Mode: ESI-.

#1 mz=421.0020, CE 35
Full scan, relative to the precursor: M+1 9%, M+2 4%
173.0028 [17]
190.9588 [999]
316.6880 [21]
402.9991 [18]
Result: Reads as inorganic or metal-containing ion. Confidence 0.65. Eluted at 15.9 min.

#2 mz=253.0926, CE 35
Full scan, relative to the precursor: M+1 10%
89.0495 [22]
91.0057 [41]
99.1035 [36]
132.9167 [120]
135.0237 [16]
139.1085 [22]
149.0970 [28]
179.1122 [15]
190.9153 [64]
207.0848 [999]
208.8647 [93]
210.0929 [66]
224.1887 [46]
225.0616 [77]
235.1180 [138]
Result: Best ion formula, uncertain: C9H17O8-. Eluted at 16.0 min.

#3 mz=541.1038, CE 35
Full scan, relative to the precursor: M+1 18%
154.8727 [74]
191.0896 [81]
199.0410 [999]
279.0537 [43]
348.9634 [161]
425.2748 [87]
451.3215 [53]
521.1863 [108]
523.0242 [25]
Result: C27H20F3N2O5S-; most likely C27H21F3N2O5S as [M-H]-. No structure assigned. Confidence 0.71. Eluted at 16.0 min.
Structure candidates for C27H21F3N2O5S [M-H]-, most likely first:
- elismetrep, O=C(O)c1ccc(S(=O)(=O)N(Cc2ccc(OC(F)(F)F)cc2)c2ncc3ccccc3c2C2CC2)cc1 (49%)
- not listed (51%)

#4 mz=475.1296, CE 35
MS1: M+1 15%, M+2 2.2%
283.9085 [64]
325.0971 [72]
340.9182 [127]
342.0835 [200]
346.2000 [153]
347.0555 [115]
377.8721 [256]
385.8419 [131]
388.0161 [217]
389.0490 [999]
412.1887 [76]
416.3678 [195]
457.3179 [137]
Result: Formula candidates: C27H24FN2OS2- (score 0.10, explains 46%). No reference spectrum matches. Eluted at 16.1 min.

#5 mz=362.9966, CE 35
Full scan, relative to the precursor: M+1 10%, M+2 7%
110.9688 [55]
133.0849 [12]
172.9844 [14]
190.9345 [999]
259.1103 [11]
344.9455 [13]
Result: Reads as inorganic or metal-containing ion. Confidence 0.65. Eluted at 16.1 min.

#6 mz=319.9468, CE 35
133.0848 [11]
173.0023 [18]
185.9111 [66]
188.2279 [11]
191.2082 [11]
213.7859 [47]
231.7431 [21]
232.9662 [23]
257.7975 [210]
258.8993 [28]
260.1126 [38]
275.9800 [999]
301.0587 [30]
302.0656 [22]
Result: Reads as inorganic or metal-containing ion. Confidence 0.65. Eluted at 16.1 min.

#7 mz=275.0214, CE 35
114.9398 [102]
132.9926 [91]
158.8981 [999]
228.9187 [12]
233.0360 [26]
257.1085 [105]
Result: Reads as inorganic or metal-containing ion. Confidence 0.65. Eluted at 16.2 min.

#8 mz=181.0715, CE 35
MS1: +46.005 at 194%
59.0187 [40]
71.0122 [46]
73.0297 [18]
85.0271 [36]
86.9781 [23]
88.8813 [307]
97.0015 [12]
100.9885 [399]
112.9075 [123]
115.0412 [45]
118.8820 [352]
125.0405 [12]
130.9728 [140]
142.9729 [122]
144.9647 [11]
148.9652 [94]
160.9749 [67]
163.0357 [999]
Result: Best ion formula, uncertain: C6H13O6-. Some main peaks are unassigned, so the spectrum may be mixed. Eluted at 16.2 min.

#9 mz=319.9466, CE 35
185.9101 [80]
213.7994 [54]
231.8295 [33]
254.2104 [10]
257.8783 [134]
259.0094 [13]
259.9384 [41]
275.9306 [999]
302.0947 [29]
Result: Reads as inorganic or metal-containing ion. Confidence 0.65. Eluted at 16.2 min.

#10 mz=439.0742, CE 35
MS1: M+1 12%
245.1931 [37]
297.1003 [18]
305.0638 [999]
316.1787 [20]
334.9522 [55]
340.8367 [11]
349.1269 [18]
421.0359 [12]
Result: Formula candidates: C16H15N4O11- (score 0.19, explains 55%); C14H20N2O12P- (score 0.11, explains 55%). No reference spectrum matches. Eluted at 16.3 min.

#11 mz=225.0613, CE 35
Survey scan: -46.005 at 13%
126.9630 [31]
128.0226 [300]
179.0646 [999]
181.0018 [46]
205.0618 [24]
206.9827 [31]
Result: Best ion formula, uncertain: C7H13O8-. Some main peaks are unassigned, so the spectrum may be mixed. Eluted at 16.3 min.

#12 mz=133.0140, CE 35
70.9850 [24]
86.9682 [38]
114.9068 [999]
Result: Best ion formula, uncertain: C4H5O5-. Some main peaks are unassigned, so the spectrum may be mixed. Eluted at 16.5 min.

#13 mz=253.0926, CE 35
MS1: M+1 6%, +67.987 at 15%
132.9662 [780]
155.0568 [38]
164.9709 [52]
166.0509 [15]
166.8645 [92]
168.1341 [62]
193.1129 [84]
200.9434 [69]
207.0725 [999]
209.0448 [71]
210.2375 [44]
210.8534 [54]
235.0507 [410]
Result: Composition C9H17O8-; not identified further. This scan alone may not settle the call. Some main peaks are unassigned, so the spectrum may be mixed. Eluted at 16.5 min.

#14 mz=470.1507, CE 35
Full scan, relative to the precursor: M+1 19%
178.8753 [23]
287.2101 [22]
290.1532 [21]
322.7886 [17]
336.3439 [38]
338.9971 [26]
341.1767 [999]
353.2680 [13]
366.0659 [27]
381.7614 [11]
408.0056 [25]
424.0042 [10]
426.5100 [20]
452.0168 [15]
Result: Formula candidates: C21H30NO7P2- (score 0.70, explains 51%). The first would be C21H31NO7P2 as [M-H]-. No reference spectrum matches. Eluted at 16.6 min.

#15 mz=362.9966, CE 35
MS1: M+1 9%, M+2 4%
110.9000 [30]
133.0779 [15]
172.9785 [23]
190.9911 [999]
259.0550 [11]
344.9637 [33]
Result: Reads as inorganic or metal-containing ion. This scan alone may not settle the call. Confidence 0.78. Eluted at 16.7 min.

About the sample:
Listed for the study as a whole: Petroselinum crispum, blank sample
Acquired on: LTQ-FT (Thermo Fisher Scientific)
Run details: treatment: cultivation shelf grown; tissue: root; organism: Petroselinum crispum; cultivar: Paramount
Data set: LC-MS analysis of parsley
